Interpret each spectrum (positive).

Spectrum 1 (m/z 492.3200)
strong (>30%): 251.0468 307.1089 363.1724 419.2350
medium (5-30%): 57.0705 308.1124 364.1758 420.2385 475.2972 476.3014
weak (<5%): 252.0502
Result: Tentatively bis(2,4-ditert-butylphenyl) hydrogen phosphate, CC(C)(C)c1ccc(OP(=O)(O)Oc2ccc(C(C)(C)C)cc2C(C)(C)C)c(C(C)(C)C)c1 (C28H43O4P, [M+NH4]+). Observed at 5.6 min.
Annotated peaks: 475.2972: C28H44O4P+ (loss of NH3) | 419.2350: C24H36O4P+ (loss of C4H11N) | 363.1724: C20H28O4P+ | 307.1089: C16H20O4P+ | 251.0468: C12H12O4P+ | 57.0705: C4H9+
Chance of each structure for C28H43O4P [M+NH4]+: bis(2,4-ditert-butylphenyl) hydrogen phosphate, CC(C)(C)c1ccc(OP(=O)(O)Oc2ccc(C(C)(C)C)cc2C(C)(C)C)c(C(C)(C)C)c1 (64%) | bis(2,6-ditert-butylphenyl) hydrogen phosphate, CC(C)(C)c1cccc(C(C)(C)C)c1OP(=O)(O)Oc1c(C(C)(C)C)cccc1C(C)(C)C (4%) | bis(3,5-ditert-butylphenyl) hydrogen phosphate, CC(C)(C)c1cc(OP(=O)(O)Oc2cc(C(C)(C)C)cc(C(C)(C)C)c2)cc(C(C)(C)C)c1 (3%) | other (29%)

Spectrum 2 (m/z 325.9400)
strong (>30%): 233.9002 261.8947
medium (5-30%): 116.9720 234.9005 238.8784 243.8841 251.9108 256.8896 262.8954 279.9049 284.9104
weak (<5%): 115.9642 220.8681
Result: Reads as inorganic or metal-containing ion. Observed at 5.8 min.

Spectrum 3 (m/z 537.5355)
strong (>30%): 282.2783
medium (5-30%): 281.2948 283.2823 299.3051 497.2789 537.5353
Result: Tentatively N-[2-(hexadecanoylamino)ethyl]hexadecanamide, CCCCCCCCCCCCCCCC(=O)NCCNC(=O)CCCCCCCCCCCCCCC or a related isomer (C34H68N2O2, [M+H]+). Observed at 5.6 min.
Annotated peaks: 537.5353: C34H69N2O2+ (precursor) | 299.3051: C18H39N2O+ | 282.2783: C18H36NO+ | 281.2948: C18H37N2+
Chance of each structure for C34H68N2O2 [M+H]+: N-[2-(hexadecanoylamino)ethyl]hexadecanamide, CCCCCCCCCCCCCCCC(=O)NCCNC(=O)CCCCCCCCCCCCCCC (68%) | other (32%)

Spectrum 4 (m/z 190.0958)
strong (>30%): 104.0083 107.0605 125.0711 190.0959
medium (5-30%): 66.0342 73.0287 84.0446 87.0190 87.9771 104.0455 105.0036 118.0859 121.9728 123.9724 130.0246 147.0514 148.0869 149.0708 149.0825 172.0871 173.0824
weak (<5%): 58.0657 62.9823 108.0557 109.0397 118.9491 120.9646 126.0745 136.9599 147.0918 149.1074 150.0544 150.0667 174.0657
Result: Fragments with one fitting formula: 118.0859 C5H12NO2+, 107.0605 C6H7N2+, 84.0446 C4H6NO+, 66.0342 C4H4N+. Often a marker: 84.0446 (glutamate or glutamine fragment); isomers are possible. Observed at 5.5 min.

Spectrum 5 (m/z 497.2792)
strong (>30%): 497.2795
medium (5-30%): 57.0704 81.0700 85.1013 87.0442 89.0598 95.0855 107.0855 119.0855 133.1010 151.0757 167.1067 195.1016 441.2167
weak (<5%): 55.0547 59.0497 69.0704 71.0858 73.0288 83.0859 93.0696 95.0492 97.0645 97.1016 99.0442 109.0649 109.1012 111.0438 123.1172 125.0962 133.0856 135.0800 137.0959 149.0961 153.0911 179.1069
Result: Ion C28H43NaO4P+, likely [M+Na]+ of C28H43O4P; structure open. Another ion of the same compound would help confirm this. Observed at 5.6 min.
Annotated peaks: 497.2795: C28H43NaO4P+ (precursor) | 441.2167: C24H35NaO4P+ (loss of C4H8) | 149.0961: C10H13O+ | 137.0959: C9H13O+ | 135.0800: C9H11O+ | 133.1010: C10H13+ | 125.0962: C8H13O+ | 123.1172: C9H15+ | 119.0855: C9H11+ | 109.1012: C8H13+ | 109.0649: C7H9O+ | 107.0855: C8H11+ | 97.1016: C7H13+ | 97.0645: C6H9O+ | 95.0855: C7H11+ | 95.0492: C6H7O+ | 93.0696: C7H9+ | 85.1013: C6H13+ | 83.0859: C6H11+ | 81.0700: C6H9+ | 71.0858: C5H11+ | 69.0704: C5H9+ | 59.0497: C3H7O+ | 57.0704: C4H9+ | 55.0547: C4H7+

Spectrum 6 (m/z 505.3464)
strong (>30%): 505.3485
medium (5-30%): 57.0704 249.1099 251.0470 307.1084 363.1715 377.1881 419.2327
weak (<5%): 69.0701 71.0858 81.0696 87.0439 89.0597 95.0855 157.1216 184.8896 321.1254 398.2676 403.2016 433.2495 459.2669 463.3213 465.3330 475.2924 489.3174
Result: Fragments with one fitting formula: 95.0855 C7H11+, 89.0597 C4H9O2+, 87.0439 C4H7O2+, 81.0696 C6H9+, 71.0858 C5H11+, 69.0701 C5H9+, 57.0704 C4H9+. Often a marker: 89.0597 (polyethylene glycol unit); isomers are possible. Observed at 5.4 min.

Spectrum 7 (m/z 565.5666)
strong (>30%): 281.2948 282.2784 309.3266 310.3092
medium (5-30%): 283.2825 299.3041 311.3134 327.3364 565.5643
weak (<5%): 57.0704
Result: [M+H]+ of C36H72N2O2; probably N-[2-(hexadecanoylamino)ethyl]octadecanamide, CCCCCCCCCCCCCCCCCC(=O)NCCNC(=O)CCCCCCCCCCCCCCC or a near isomer. Observed at 5.8 min.
Annotated peaks: 565.5643: C36H73N2O2+ (precursor) | 327.3364: C20H43N2O+ | 310.3092: C20H40NO+ | 309.3266: C20H41N2+ | 299.3041: C18H39N2O+ | 282.2784: C18H36NO+ | 281.2948: C18H37N2+ | 57.0704: C4H9+
Chance of each structure for C36H72N2O2 [M+H]+: N-[2-(hexadecanoylamino)ethyl]octadecanamide, CCCCCCCCCCCCCCCCCC(=O)NCCNC(=O)CCCCCCCCCCCCCCC (73%) | other (27%)

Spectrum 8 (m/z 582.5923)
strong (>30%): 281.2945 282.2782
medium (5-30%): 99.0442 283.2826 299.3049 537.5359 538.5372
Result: Tentatively N-[2-(hexadecanoylamino)ethyl]octadecanamide, CCCCCCCCCCCCCCCCCC(=O)NCCNC(=O)CCCCCCCCCCCCCCC or a related isomer (C36H72N2O2, [M+NH4]+). Observed at 5.6 min.
Annotated peaks: 537.5359: C34H69N2O2+ (loss of C2H7N) | 299.3049: C18H39N2O+ | 282.2782: C18H36NO+ | 281.2945: C18H37N2+ | 99.0442: C5H7O2+
Chance of each structure for C36H72N2O2 [M+NH4]+: N-[2-(hexadecanoylamino)ethyl]octadecanamide, CCCCCCCCCCCCCCCCCC(=O)NCCNC(=O)CCCCCCCCCCCCCCC (60%) | other (40%)

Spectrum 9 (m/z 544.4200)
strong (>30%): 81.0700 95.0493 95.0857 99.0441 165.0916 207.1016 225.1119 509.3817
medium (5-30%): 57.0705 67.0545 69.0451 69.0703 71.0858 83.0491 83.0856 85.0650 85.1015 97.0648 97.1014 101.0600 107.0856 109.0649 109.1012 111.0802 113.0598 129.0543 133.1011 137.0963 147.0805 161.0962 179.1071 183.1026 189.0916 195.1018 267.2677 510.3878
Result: Ion C30H58NO7+, likely [M+NH4]+ of C30H54O7; structure open. Observed at 5.5 min.
Annotated peaks: 509.3817: C30H53O6+ (loss of H2O + NH3) | 267.2677: C18H35O+ | 225.1119: C12H17O4+ | 207.1016: C12H15O3+ | 195.1018: C11H15O3+ | 189.0916: C12H13O2+ | 183.1026: C10H15O3+ | 179.1071: C11H15O2+ | 165.0916: C10H13O2+ | 161.0962: C11H13O+ | 147.0805: C10H11O+ | 137.0963: C9H13O+ | 133.1011: C10H13+ | 129.0543: C6H9O3+ | 113.0598: C6H9O2+ | 111.0802: C7H11O+ | 109.1012: C8H13+ | 109.0649: C7H9O+ | 107.0856: C8H11+ | 101.0600: C5H9O2+ | 99.0441: C5H7O2+ | 97.1014: C7H13+ | 97.0648: C6H9O+ | 95.0857: C7H11+ | 95.0493: C6H7O+ | 85.1015: C6H13+ | 85.0650: C5H9O+ | 83.0856: C6H11+ | 83.0491: C5H7O+ | 81.0700: C6H9+ | 71.0858: C5H11+ | 69.0703: C5H9+ | 67.0545: C5H7+ | 57.0705: C4H9+

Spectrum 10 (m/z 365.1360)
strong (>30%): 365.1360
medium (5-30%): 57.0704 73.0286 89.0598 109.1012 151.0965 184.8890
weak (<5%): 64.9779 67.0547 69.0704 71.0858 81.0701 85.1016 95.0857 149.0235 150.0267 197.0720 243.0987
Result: Ion formula probably C20H22NaO5+. Observed at 5.4 min.
Annotated peaks: 365.1360: C20H22NaO5+ (precursor) | 243.0987: C13H16NaO3+ | 151.0965: C6H15O4+ | 149.0235: C8H5O3+ | 109.1012: C8H13+ | 95.0857: C7H11+ | 85.1016: C6H13+ | 81.0701: C6H9+ | 73.0286: C3H5O2+ | 71.0858: C5H11+ | 69.0704: C5H9+ | 67.0547: C5H7+ | 57.0704: C4H9+
Chance of each structure for C20H22O5 [M+Na]+: Di(propylene glycol) dibenzoate, CC(COCC(C)OC(=O)c1ccccc1)OC(=O)c1ccccc1 (7%) | 3-(3-benzoyloxypropoxy)propyl benzoate, O=C(OCCCOCCCOC(=O)c1ccccc1)c1ccccc1 (3%) | other (90%)

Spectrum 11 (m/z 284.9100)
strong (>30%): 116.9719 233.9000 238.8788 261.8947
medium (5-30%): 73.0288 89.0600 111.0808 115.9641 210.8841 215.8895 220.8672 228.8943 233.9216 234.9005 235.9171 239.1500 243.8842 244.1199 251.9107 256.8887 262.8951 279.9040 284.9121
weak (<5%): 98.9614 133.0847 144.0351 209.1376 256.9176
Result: Reads as inorganic or metal-containing ion. Observed at 5.7 min.

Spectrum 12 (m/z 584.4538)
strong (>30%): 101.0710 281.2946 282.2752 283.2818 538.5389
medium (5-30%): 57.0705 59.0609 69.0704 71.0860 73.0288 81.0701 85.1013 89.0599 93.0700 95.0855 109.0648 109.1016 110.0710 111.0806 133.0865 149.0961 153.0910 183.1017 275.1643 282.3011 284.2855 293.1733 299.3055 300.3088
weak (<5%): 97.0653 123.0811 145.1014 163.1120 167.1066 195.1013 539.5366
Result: Ion C33H62NO7+, likely [M+NH4]+ of C33H58O7; structure open. Much of the strong signal is not assigned to this ion. Observed at 5.5 min.

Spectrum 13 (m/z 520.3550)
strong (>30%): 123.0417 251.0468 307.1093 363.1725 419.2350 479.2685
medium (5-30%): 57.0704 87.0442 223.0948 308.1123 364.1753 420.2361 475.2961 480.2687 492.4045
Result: Ion formula probably C30H51NO4P+. This scan alone may not settle the call. Observed at 5.4 min.
Annotated peaks: 475.2961: C28H44O4P+ (loss of C2H7N) | 419.2350: C24H36O4P+ | 363.1725: C20H28O4P+ | 307.1093: C16H20O4P+ | 251.0468: C12H12O4P+ | 57.0704: C4H9+
Chance of each structure for C30H47O4P [M+NH4]+: bis(2,4-ditert-butylphenyl) ethyl phosphate, CCOP(=O)(Oc1ccc(C(C)(C)C)cc1C(C)(C)C)Oc1ccc(C(C)(C)C)cc1C(C)(C)C (28%) | other (72%)

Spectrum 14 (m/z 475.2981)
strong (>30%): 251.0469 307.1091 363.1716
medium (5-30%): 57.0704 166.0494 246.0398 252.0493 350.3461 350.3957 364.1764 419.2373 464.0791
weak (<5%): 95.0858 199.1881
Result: Ion C28H44O4P+, likely [M+H]+ of C28H43O4P; structure open. Likely class: Organic phosphoric acids and derivatives. Observed at 5.8 min.
Annotated peaks: 419.2373: C24H36O4P+ (loss of C4H8) | 363.1716: C20H28O4P+ | 307.1091: C16H20O4P+ | 251.0469: C12H12O4P+ | 95.0858: C7H11+ | 57.0704: C4H9+
Chance of each structure for C28H43O4P [M+H]+: bis(2,4-ditert-butylphenyl) hydrogen phosphate, CC(C)(C)c1ccc(OP(=O)(O)Oc2ccc(C(C)(C)C)cc2C(C)(C)C)c(C(C)(C)C)c1 (30%) | bis(2,6-ditert-butylphenyl) hydrogen phosphate, CC(C)(C)c1cccc(C(C)(C)C)c1OP(=O)(O)Oc1c(C(C)(C)C)cccc1C(C)(C)C (7%) | CC(C)(C)CC(C)(C)c1ccc(OP(=O)(O)Oc2ccc(C(C)(C)CC(C)(C)C)cc2)cc1 (4%) | bis(3,5-ditert-butylphenyl) hydrogen phosphate, CC(C)(C)c1cc(OP(=O)(O)Oc2cc(C(C)(C)C)cc(C(C)(C)C)c2)cc(C(C)(C)C)c1 (3%) | other (56%)

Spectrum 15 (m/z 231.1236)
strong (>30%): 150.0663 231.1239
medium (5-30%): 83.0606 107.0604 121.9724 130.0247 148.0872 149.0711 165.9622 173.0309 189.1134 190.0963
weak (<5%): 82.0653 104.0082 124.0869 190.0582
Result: Ion C12H15N4O+, likely [M+H]+ of C12H14N4O; structure open. This scan alone may not settle the call. Observed at 5.5 min.
Annotated peaks: 231.1239: C12H15N4O+ (precursor) | 190.0963: C10H12N3O+ (loss of C2H3N) | 189.1134: C10H13N4+ (loss of C2H2O) | 150.0663: C7H8N3O+ (loss of C5H7N) | 149.0711: C8H9N2O+ (loss of C4H6N2) | 148.0872: C8H10N3+ (loss of C4H5NO) | 124.0869: C6H10N3+ | 107.0604: C6H7N2+ | 83.0606: C4H7N2+ | 82.0653: C5H8N+

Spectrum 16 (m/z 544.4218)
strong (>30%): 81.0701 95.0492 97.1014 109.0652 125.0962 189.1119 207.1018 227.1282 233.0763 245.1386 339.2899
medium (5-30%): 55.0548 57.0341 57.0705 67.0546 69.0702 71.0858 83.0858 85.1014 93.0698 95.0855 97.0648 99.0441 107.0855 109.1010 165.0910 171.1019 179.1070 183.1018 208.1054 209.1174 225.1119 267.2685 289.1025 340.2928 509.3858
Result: Ion formula probably C30H58NO7+. Observed at 5.4 min.
Annotated peaks: 509.3858: C30H53O6+ (loss of H2O + NH3) | 339.2899: C21H39O3+ | 267.2685: C18H35O+ | 245.1386: C12H21O5+ | 227.1282: C12H19O4+ | 225.1119: C12H17O4+ | 209.1174: C12H17O3+ | 207.1018: C12H15O3+ | 189.1119: C9H17O4+ | 183.1018: C10H15O3+ | 179.1070: C11H15O2+ | 171.1019: C9H15O3+ | 165.0910: C10H13O2+ | 125.0962: C8H13O+ | 109.1010: C8H13+ | 109.0652: C7H9O+ | 107.0855: C8H11+ | 99.0441: C5H7O2+ | 97.1014: C7H13+ | 97.0648: C6H9O+ | 95.0855: C7H11+ | 95.0492: C6H7O+ | 93.0698: C7H9+ | 85.1014: C6H13+ | 83.0858: C6H11+ | 81.0701: C6H9+ | 71.0858: C5H11+ | 69.0702: C5H9+ | 67.0546: C5H7+ | 57.0705: C4H9+ | 57.0341: C3H5O+ | 55.0548: C4H7+

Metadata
Acquired on: Q Exactive
Run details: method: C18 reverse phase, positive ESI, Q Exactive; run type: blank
